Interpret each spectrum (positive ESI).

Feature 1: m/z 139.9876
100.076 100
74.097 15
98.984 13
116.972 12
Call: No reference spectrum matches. Formula: undetermined. RT = 11.7 min CE 30.

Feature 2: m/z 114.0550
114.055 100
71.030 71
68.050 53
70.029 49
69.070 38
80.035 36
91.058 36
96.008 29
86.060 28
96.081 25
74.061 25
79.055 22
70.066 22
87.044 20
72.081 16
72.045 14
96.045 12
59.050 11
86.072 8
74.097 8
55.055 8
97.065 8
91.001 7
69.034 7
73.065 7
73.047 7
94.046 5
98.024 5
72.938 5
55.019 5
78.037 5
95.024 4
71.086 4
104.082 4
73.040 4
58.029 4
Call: Likely formula C5H7NO2 ([M+H]+, ion C5H8NO2+). The spectrum may be mixed. RT = 11.7 min CE 30.

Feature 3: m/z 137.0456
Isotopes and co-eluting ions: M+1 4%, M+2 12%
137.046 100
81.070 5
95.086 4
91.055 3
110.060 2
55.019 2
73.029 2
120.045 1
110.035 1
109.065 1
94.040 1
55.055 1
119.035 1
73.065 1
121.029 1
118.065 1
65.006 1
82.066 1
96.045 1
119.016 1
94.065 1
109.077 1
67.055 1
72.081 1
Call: Composition C5H5N4O+; not identified further. RT = 11.7 min CE 30.

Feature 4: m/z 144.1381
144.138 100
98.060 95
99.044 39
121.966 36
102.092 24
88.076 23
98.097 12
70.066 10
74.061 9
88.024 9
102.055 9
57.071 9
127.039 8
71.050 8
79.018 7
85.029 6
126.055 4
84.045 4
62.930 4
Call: Likely formula C8H17NO ([M+H]+, ion C8H18NO+). The spectrum may be mixed. RT = 11.7 min CE 30.

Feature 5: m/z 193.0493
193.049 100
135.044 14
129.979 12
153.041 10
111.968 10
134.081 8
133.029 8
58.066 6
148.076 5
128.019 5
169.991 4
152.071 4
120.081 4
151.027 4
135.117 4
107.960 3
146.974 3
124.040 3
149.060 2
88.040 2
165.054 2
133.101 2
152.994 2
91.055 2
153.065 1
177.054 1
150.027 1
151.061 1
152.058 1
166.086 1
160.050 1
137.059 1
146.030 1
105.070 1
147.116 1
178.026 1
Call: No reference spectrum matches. Formula: undetermined. Neutral losses: CO2 to 149.060, C2H4O2 to 133.029. Small ions: 160.050 C8H6N3O+, 124.040 C6H6NO2+, 105.070 C8H9+, 91.055 C7H7+, 88.040 C3H6NO2+. RT = 11.7 min CE 30.

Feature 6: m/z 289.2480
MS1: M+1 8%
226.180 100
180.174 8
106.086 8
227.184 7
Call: Best ion formula, uncertain: C15H33N2O3+. RT = 11.7 min CE 30.
Peaks: m/z 226.180 C13H24NO2+ (C2H9NO lost) | m/z 106.086 C4H12NO2+

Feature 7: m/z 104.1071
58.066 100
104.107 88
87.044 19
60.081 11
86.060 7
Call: [M]+ of C5H14NO: Choline, C[N+](C)(C)CCO. A better scan would help confirm this. The spectrum may be mixed. RT = 11.7 min CE 30.
Structure candidates for C5H14NO [M]+, most likely first: Choline, C[N+](C)(C)CCO, p=91% | other, p=9%
Peaks: m/z 104.107 C5H14NO+ precursor | m/z 60.081 C3H10N+ protonated trimethylamine | m/z 58.066 C3H8N+ dimethyliminium

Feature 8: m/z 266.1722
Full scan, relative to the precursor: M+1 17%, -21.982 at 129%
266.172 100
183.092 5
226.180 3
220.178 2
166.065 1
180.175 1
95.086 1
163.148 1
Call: Composition C13H25NNaO3+; not identified further. This ion alone may not settle the call. RT = 11.7 min CE 30.

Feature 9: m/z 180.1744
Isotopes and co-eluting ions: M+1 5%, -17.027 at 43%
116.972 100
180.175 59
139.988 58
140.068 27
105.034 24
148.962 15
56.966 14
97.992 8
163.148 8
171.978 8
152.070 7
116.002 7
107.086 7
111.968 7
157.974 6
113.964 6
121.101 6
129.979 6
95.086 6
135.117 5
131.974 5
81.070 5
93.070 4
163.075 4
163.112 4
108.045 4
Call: Composition C12H22N+; not identified further. Possibly formed in the source. Much of the strong signal is not assigned to this ion. RT = 11.7 min CE 30.

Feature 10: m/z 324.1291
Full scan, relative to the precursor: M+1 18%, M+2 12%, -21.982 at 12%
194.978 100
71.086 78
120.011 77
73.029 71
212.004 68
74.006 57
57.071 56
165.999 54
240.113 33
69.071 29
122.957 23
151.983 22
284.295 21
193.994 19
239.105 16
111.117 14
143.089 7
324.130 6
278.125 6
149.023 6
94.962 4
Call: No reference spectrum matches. Formula candidates: C13H26NO4S2+ (81% of fragment height). Small ions: 111.117 C8H15+, 73.029 C3H5O2+, 71.086 C5H11+, 69.071 C5H9+. RT = 11.7 min CE 30.

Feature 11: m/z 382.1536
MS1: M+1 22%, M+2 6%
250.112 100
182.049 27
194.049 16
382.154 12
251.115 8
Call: [M+H]+ of C16H23N5O4S, probably CSc1nc(NCC=C(C)C)c2ncn(C3OC(CO)C(O)C3O)c2n1. RT = 11.7 min CE 30.
Structure candidates for C16H23N5O4S [M+H]+, most likely first: CSc1nc(NCC=C(C)C)c2ncn(C3OC(CO)C(O)C3O)c2n1, p=75% | other, p=25%

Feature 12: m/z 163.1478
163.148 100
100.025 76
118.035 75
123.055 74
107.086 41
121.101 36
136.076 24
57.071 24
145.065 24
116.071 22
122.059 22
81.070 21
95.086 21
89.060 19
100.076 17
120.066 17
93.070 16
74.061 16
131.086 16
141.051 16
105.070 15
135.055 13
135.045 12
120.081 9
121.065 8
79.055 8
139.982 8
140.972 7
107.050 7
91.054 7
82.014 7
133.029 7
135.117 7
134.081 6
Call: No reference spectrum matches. Formula: undetermined. Neutral losses: C3H6 to 121.101, C4H8 to 107.086. Small ions: 135.117 C10H15+, 121.101 C9H13+, 107.086 C8H11+, 105.070 C8H9+, 95.086 C7H11+, 93.070 C7H9+, 91.054 C7H7+, 81.070 C6H9+, 79.055 C6H7+, 57.071 C4H9+. The spectrum may be mixed. RT = 11.7 min CE 30.

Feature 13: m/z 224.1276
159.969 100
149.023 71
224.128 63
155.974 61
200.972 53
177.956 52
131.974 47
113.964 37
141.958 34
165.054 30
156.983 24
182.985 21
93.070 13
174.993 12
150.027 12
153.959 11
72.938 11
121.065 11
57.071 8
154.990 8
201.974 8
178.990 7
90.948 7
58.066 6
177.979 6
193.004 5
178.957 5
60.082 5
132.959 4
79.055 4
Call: Best ion formula, uncertain: C12H18NO3+. Much of the strong signal is not assigned to this ion. The spectrum may be mixed. RT = 11.7 min CE 30.

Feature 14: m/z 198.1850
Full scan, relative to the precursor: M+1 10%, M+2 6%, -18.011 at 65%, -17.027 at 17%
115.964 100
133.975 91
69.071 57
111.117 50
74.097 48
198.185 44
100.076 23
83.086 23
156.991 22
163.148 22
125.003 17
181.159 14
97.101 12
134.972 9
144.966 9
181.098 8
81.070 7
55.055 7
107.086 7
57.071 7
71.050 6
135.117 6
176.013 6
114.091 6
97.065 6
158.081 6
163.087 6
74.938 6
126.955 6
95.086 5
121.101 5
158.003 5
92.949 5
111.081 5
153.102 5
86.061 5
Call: Best ion formula, uncertain: C12H24NO+. RT = 11.7 min CE 30.
Peaks: m/z 198.185 C12H24NO+ precursor | m/z 181.159 C12H21O+ (NH3 lost) | m/z 163.148 C12H19+ (H2O + NH3 lost) | m/z 135.117 C10H15+ (C2H9NO lost) | m/z 121.101 C9H13+ (C3H11NO lost) | m/z 114.091 C6H12NO+ (C6H12 lost) | m/z 111.117 C8H15+ (C4H9NO lost) | m/z 111.081 C7H11O+ (C5H13N lost) | m/z 107.086 C8H11+ (C4H13NO lost) | m/z 100.076 C5H10NO+ (C7H14 lost) | m/z 97.101 C7H13+ | m/z 97.065 C6H9O+ | m/z 95.086 C7H11+ | m/z 86.061 C4H8NO+ | m/z 83.086 C6H11+ | m/z 81.070 C6H9+ | m/z 74.097 C4H12N+ | m/z 71.050 C4H7O+ | m/z 69.071 C5H9+ | m/z 57.071 C4H9+ | m/z 55.055 C4H7+

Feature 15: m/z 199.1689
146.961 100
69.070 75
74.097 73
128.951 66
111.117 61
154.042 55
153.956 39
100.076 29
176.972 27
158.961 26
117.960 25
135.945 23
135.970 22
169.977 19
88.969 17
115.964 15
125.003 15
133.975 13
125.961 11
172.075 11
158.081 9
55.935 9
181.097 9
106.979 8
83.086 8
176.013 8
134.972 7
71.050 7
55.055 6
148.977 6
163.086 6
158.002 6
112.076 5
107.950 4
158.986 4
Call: Composition C12H23O2+; not identified further. Much of the strong signal is not assigned to this ion. The spectrum may be mixed. RT = 11.7 min CE 30.

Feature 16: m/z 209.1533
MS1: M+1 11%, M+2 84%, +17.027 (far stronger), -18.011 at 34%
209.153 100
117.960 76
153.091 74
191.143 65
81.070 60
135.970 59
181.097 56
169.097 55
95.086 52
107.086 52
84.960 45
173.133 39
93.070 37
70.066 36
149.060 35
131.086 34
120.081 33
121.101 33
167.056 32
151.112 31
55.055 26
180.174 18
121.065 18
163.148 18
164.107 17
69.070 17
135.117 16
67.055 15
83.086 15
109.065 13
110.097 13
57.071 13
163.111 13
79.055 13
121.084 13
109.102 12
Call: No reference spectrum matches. Formula: undetermined. Neutral losses: H2O to 191.143, 2 H2O to 173.133, CH2O2 to 163.148, C4H8 to 153.091. Small ions: 164.107 C10H14NO+, 163.148 C12H19+, 135.117 C10H15+, 121.101 C9H13+, 121.065 C8H9O+, 109.102 C8H13+, 109.065 C7H9O+, 107.086 C8H11+, 95.086 C7H11+, 93.070 C7H9+, 83.086 C6H11+, 81.070 C6H9+, 79.055 C6H7+, 69.070 C5H9+, 67.055 C5H7+, 57.071 C4H9+, 55.055 C4H7+. RT = 11.7 min CE 30.

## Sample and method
Organism or sample type: Mus musculus
MS platform: Thermo Q Exactive Orbitrap
Treatment: sham surgery
Material: kidney
Time: day 21 after surgery
Strain: C57BL/6
Method: positive mode
Title: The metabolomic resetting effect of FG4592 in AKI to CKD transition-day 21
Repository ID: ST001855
